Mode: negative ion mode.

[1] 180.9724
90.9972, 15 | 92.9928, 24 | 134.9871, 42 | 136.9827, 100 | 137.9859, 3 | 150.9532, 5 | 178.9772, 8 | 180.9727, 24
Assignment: Reads as inorganic or metal-containing ion. CE 28.
